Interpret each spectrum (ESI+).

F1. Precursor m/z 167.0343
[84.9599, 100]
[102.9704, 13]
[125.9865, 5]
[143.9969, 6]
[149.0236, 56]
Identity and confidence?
Ion C8H7O4+, likely [M+H]+ of C8H6O4; structure open. Some main peaks are unassigned, so the spectrum may be mixed. RT = 310 s

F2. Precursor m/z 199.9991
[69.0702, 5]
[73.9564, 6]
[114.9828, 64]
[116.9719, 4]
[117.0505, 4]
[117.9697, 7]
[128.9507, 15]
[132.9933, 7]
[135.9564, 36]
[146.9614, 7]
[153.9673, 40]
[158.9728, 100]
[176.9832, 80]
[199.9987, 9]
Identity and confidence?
Reads as inorganic or metal-containing ion. (p = 0.80). RT = 13 s

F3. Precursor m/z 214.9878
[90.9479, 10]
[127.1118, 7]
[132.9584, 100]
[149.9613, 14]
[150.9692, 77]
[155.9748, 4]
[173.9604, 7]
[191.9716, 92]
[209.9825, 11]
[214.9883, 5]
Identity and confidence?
Reads as inorganic or metal-containing ion. (p = 0.80). RT = 48 s

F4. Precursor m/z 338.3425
[55.0547, 21] = C4H7+
[57.0705, 46] = C4H9+
[67.0547, 19] = C5H7+
[69.0702, 54] = C5H9+
[71.0859, 26] = C5H11+
[81.0702, 40] = C6H9+
[83.0858, 68] = C6H11+
[85.1014, 20] = C6H13+
[95.0856, 42] = C7H11+
[97.0649, 15] = C6H9O+
[97.1014, 74] = C7H13+
[100.0757, 20] = C5H10NO+
[107.0854, 14] = C8H11+
[109.1014, 32] = C8H13+
[111.0803, 18] = C7H11O+
[111.1170, 31] = C8H15+
[114.0916, 20] = C6H12NO+
[121.1012, 27] = C9H13+
[123.1172, 16] = C9H15+
[125.0963, 15] = C8H13O+
[125.1325, 11] = C9H17+
[128.1073, 13] = C7H14NO+
[135.1172, 28] = C10H15+
[149.1324, 22] = C11H17+
[163.1486, 12] = C12H19+
[303.3051, 38] = C22H39+
[321.3156, 54] = C22H41O+
[338.3419, 100] = precursor
What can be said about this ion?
Ion C22H44NO+, likely [M+H]+ of C22H43NO; structure open. Likely class: Fatty Acyls. (p = 0.95). RT = 366 s

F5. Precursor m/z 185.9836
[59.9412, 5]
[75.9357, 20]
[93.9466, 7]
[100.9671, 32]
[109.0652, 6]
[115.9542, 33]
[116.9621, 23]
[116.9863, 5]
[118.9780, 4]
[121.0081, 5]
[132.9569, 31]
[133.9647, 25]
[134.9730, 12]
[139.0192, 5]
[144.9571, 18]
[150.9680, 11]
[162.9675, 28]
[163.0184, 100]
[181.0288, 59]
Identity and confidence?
Reads as inorganic or metal-containing ion. (p = 0.80). RT = 14 s

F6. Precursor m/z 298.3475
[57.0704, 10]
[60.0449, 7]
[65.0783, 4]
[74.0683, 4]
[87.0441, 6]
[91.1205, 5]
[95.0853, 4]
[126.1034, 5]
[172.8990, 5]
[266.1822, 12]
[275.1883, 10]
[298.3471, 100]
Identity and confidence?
Ion formula probably C20H44N+. This spectrum alone may not be enough to confirm it. RT = 340 s

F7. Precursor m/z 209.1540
[57.0704, 11] = C4H9+
[84.9596, 4]
[123.0813, 2] = C8H11O+
[123.9733, 3]
[143.9970, 2]
[153.0914, 11] = C9H13O2+
[198.8114, 2]
[209.1539, 100] = precursor
Annotation?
Ion C13H21O2+, likely [M+H]+ of C13H20O2; structure open. (p = 0.71). RT = 256 s

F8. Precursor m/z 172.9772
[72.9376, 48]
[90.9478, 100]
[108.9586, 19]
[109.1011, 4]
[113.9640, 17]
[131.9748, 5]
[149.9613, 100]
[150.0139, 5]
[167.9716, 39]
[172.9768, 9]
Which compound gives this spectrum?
Reads as inorganic or metal-containing ion. (p = 0.80). RT = 128 s

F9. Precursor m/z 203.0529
[84.9597, 8]
[109.0104, 5] = C6H5S+
[121.0041, 4]
[125.0057, 28] = C6H5OS+
[136.1436, 4]
[143.9968, 4]
[175.1117, 3]
[177.1163, 4]
[185.0402, 4]
[186.0500, 40] = C12H10S+•
[203.0528, 100] = precursor
Best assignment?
Ion formula probably C12H11OS+. This spectrum alone may not be enough to confirm it. (p = 0.82). RT = 218 s.
Possible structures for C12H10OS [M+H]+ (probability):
- 0.47 Diphenylsulfoxide, [O-][S+](c1ccccc1)c1ccccc1
- 0.53 not listed

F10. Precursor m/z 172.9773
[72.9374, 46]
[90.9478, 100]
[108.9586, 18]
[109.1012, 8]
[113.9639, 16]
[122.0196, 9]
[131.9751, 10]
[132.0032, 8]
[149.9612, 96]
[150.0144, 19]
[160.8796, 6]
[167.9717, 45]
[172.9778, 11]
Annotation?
Reads as inorganic or metal-containing ion. (p = 0.80). RT = 167 s

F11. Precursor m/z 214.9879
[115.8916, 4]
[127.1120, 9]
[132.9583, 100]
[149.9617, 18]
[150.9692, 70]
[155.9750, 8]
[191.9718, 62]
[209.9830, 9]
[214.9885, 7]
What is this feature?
Reads as inorganic or metal-containing ion. (p = 0.80). RT = 94 s

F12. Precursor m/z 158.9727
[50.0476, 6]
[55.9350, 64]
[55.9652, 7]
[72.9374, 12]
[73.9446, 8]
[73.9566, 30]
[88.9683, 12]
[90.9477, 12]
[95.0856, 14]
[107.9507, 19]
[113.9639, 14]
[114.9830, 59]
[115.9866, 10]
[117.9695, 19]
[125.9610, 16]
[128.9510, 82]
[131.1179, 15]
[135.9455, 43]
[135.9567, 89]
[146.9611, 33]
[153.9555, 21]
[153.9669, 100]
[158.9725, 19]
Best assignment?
Reads as inorganic or metal-containing ion. (p = 0.80). RT = 14 s

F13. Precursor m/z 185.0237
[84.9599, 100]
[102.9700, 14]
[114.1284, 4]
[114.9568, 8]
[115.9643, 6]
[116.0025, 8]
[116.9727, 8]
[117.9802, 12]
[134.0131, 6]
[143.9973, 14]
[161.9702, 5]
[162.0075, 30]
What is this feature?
Likely calcium adduct ion: CaC5H9N2O3+. (p = 0.93). RT = 350 s

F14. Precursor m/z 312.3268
[57.0704, 5] = C4H9+
[60.0449, 13] = C2H6NO+
[74.0968, 10] = C4H12N+
[85.1011, 4] = C6H13+
[92.1306, 4]
[134.9741, 4]
[173.1184, 4]
[312.3271, 100] = precursor
Best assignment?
Ion C20H42NO+, likely [M+H]+ of C20H41NO; structure open. (p = 0.81). RT = 328 s

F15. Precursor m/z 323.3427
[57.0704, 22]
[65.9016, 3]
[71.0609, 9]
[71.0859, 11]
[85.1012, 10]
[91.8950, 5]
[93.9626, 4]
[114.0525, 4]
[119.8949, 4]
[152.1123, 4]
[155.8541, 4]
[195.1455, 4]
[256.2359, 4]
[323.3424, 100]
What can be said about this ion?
Candidate ion formulas, none certain: C21H43N2+ (45% of fragment height). Small ions: 85.1012 C6H13+, 71.0859 C5H11+, 71.0609 C3H7N2+, 57.0704 C4H9+. RT = 436 s

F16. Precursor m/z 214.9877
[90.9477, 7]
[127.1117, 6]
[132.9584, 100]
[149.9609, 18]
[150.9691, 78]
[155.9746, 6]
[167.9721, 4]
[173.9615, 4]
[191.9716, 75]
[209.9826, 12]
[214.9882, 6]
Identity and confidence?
Reads as inorganic or metal-containing ion. (p = 0.80). RT = 3 s

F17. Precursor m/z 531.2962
[61.0285, 7] = C2H5O2+
[67.0687, 6]
[87.0442, 86] = C4H7O2+
[95.1309, 6]
[121.0649, 100] = C8H9O+
[177.1277, 96] = C12H17O+
[207.1018, 87] = C12H15O3+
[263.1647, 28] = C16H23O3+
[425.7848, 7]
Annotation?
Likely Cc1cc(CCC(=O)OCCOCCOCCOC(=O)CCc2cc(C)c(O)c(C(C)(C)C)c2)ccc1O (C30H42O8, [M+H]+). Likely class: Benzene and substituted derivatives. (p = 0.72). RT = 358 s.
Possible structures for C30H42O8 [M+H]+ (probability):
- 0.72 Cc1cc(CCC(=O)OCCOCCOCCOC(=O)CCc2cc(C)c(O)c(C(C)(C)C)c2)ccc1O
- 0.28 not listed

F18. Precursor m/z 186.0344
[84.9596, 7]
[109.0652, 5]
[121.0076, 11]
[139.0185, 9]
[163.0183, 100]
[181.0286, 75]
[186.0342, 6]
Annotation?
Reads as metal adduct ion. (p = 0.63). RT = 49 s

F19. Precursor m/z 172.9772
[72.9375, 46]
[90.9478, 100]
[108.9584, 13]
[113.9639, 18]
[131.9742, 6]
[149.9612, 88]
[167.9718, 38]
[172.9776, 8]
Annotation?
Reads as inorganic or metal-containing ion. (p = 0.80). RT = 52 s

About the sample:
Mass spectrometer: Q Exactive
Run details: run type: blank
Dataset: Pharm vs Control Skin study
Repository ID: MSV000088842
